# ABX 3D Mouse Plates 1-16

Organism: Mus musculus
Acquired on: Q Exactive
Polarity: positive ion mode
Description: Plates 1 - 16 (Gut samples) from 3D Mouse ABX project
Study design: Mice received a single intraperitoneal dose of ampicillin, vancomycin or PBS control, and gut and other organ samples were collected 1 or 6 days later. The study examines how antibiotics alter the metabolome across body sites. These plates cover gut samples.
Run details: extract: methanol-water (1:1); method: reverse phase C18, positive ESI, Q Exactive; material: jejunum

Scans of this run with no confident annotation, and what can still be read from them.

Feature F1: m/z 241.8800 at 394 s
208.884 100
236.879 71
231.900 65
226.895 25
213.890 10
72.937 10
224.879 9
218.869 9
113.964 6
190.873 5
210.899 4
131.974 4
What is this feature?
Reads as inorganic or metal-containing ion. Estimated probability 0.80.

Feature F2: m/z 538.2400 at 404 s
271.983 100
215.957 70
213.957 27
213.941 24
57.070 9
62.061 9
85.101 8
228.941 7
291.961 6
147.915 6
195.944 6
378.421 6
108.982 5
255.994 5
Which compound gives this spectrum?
By mass alone: 85.101 C6H13+, 62.061 C2H8NO+, 57.070 C4H9+.

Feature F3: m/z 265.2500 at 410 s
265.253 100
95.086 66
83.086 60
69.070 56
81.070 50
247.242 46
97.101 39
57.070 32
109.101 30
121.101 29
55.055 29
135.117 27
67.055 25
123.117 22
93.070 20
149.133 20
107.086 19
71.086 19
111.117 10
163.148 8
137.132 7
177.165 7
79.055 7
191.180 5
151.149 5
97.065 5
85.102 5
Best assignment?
By mass alone: 85.102 C6H13+, 71.086 C5H11+, 57.070 C4H9+, 55.055 C4H7+. Candidate ion formulas, none certain: C16H34NaO+ (score 0.26, explains 87%).

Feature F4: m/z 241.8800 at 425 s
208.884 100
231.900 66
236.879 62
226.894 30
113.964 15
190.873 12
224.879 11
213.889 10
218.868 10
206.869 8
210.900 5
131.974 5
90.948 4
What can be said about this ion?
Reads as inorganic or metal-containing ion. Estimated probability 0.80.

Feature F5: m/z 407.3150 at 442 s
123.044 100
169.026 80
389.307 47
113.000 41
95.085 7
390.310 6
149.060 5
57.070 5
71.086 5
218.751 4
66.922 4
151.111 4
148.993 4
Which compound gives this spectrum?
Ion formula probably C25H43O4+. This scan alone may not settle the call.

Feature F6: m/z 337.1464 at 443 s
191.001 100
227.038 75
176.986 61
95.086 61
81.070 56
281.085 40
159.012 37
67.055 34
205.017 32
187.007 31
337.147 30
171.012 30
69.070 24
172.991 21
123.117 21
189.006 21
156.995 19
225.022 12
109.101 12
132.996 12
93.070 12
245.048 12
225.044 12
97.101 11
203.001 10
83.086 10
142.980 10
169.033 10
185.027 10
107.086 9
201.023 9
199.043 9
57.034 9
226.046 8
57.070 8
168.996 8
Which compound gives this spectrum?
Neutral losses: C4H8 to 281.085. By mass alone: 123.117 C9H15+, 109.101 C8H13+, 107.086 C8H11+, 97.101 C7H13+, 95.086 C7H11+, 93.070 C7H9+, 83.086 C6H11+, 81.070 C6H9+, 69.070 C5H9+, 67.055 C5H7+, 57.070 C4H9+, 57.034 C3H5O+.

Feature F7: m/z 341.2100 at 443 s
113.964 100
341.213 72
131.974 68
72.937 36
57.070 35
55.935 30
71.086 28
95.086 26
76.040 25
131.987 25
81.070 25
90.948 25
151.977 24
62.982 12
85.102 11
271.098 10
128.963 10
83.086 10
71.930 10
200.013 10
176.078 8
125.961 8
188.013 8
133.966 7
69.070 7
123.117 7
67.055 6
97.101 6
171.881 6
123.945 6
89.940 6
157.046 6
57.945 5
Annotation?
By mass alone: 123.117 C9H15+, 97.101 C7H13+, 95.086 C7H11+, 85.102 C6H13+, 83.086 C6H11+, 81.070 C6H9+, 76.040 C2H6NO2+, 71.086 C5H11+, 69.070 C5H9+, 67.055 C5H7+, 57.070 C4H9+.

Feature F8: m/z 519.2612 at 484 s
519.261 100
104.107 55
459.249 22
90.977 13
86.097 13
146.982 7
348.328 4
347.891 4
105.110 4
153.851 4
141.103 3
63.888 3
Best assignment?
By mass alone: 141.103 C7H13N2O+, 104.107 C5H14NO+, 86.097 C5H12N+. Often a marker: 104.107 (choline), 86.097 (leucine or isoleucine immonium); isomers are possible.

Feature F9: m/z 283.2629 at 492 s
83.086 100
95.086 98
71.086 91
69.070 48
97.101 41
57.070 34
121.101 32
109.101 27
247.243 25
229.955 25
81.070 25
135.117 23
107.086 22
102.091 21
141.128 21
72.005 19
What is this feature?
C18H35O2+; most likely C18H34O2 as [M+H]+. No structure assigned. Estimated probability 0.76.
Peak formulas, by exact mass: 57.070 C4H9+; 69.070 C5H9+; 71.086 C5H11+; 81.070 C6H9+; 83.086 C6H11+; 95.086 C7H11+ loss of C11H24O2; 97.101 C7H13+ loss of C11H22O2; 107.086 C8H11+ loss of C10H24O2; 109.101 C8H13+ loss of C10H22O2; 121.101 C9H13+ loss of C9H22O2; 135.117 C10H15+ loss of C8H20O2; 141.128 C9H17O+ loss of C9H18O; 247.243 C18H31+ loss of 2 H2O
